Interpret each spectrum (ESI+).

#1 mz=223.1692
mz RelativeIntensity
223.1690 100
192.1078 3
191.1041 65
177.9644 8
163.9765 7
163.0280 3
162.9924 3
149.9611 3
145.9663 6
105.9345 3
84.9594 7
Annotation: Ion formula probably C14H23O2+. This spectrum alone may not be enough to confirm it. Elutes at 552 s.

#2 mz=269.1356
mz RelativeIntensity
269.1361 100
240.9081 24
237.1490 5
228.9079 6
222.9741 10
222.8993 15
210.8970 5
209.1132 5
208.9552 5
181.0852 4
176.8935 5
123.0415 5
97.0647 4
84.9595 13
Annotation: Losses from the precursor: C2H4O2 to 209.1132. Elutes at 603 s.

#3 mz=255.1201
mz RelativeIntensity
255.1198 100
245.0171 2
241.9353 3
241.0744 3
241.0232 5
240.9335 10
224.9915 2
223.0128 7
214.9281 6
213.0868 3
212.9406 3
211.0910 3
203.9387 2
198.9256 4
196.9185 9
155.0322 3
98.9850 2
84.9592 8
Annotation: Ion formula probably C11H20NaO5+. This ion alone may not settle the call. Elutes at 542 s.

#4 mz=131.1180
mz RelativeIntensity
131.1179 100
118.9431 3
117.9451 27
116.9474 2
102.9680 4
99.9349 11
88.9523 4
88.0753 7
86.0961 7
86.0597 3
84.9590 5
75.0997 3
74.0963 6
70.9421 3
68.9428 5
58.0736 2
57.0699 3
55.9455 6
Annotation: Ion formula probably C6H15N2O+. Elutes at 565 s.

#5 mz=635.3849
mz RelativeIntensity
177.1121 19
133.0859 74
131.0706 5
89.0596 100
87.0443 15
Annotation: [M+H]+ of C28H58O15, probably HO-PEG14-OH, OCCOCCOCCOCCOCCOCCOCCOCCOCCOCCOCCOCCOCCOCCO. Likely class: Organooxygen compounds. Confidence 0.83. Elutes at 538 s.
Ranked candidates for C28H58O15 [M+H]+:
HO-PEG14-OH, OCCOCCOCCOCCOCCOCCOCCOCCOCCOCCOCCOCCOCCOCCO, p=0.83
other, p=0.17
Peaks:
177.1121 = C8H17O4+ (*CCOCCOCCOCCO)
133.0859 = C6H13O3+ (*CCOCCOCCO)
131.0706 = C6H11O3+
89.0596 = C4H9O2+ (*CCOCCO)
87.0443 = C4H7O2+

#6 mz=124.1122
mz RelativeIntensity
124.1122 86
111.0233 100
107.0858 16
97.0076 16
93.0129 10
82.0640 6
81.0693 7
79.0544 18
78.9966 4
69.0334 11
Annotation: Ion formula probably C8H14N+. Elutes at 524 s.

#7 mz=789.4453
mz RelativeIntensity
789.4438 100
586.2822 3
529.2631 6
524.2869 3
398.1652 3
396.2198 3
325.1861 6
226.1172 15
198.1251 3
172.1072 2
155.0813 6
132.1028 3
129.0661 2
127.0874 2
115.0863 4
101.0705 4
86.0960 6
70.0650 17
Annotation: Unassigned. Elutes at 576 s.

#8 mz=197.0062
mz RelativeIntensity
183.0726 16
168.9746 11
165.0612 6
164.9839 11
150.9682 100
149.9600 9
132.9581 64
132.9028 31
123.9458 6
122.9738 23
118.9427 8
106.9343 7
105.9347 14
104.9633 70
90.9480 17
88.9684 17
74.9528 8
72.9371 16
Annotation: Reads as inorganic or metal-containing ion. Confidence 0.80. Elutes at 539 s.

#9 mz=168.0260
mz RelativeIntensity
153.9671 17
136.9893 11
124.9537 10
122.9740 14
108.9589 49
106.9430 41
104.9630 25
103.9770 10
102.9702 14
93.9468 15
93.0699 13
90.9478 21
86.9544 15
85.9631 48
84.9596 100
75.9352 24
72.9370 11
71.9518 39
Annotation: Reads as inorganic or metal-containing ion. Confidence 0.80. Elutes at 538 s.

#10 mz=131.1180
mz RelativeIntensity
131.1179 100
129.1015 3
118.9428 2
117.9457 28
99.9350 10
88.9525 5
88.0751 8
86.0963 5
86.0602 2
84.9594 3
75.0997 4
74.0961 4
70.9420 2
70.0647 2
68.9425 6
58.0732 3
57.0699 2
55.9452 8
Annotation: Ion formula probably C6H15N2O+. Elutes at 605 s.

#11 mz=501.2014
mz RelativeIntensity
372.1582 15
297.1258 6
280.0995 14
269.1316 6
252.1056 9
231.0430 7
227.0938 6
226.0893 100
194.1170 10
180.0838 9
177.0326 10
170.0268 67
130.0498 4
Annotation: Likely formula C21H32N4O8S ([M+H]+, ion C21H33N4O8S+). Confidence 0.88. Elutes at 554 s.
Peaks:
372.1582 = C16H26N3O5S+
297.1258 = C14H21N2O3S+
280.0995 = C14H18NO3S+
252.1056 = C13H18NO2S+
226.0893 = C11H16NO2S+
194.1170 = C11H16NO2+
180.0838 = C10H14NS+
170.0268 = C7H8NO2S+
130.0498 = C5H8NO3+

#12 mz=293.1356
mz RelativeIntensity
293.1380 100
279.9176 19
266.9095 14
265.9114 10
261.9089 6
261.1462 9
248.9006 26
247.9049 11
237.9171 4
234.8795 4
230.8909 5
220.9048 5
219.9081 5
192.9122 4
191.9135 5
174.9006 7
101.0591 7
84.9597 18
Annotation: Reads as inorganic or metal-containing ion. Confidence 0.80. Elutes at 631 s.

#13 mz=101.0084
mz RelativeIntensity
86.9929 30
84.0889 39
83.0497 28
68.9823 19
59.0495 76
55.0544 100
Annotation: Losses from the precursor: CH4O to 68.9823. Elutes at 524 s.

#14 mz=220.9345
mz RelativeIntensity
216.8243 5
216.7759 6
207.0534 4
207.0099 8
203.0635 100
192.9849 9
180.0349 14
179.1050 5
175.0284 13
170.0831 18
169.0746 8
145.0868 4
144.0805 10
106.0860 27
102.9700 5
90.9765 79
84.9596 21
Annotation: Unassigned. Elutes at 630 s.

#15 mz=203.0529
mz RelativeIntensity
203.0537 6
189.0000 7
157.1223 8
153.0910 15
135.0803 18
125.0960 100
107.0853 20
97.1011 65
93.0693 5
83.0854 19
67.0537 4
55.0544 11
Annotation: Ion formula probably C6H12NaO6+. This spectrum alone may not be enough to confirm it. Some main peaks are unassigned, so the spectrum may be mixed. Elutes at 542 s.

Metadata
Organism or sample type: Mus musculus
Mass spectrometer: Q Exactive HF
Material: pancreatic islets
Dataset: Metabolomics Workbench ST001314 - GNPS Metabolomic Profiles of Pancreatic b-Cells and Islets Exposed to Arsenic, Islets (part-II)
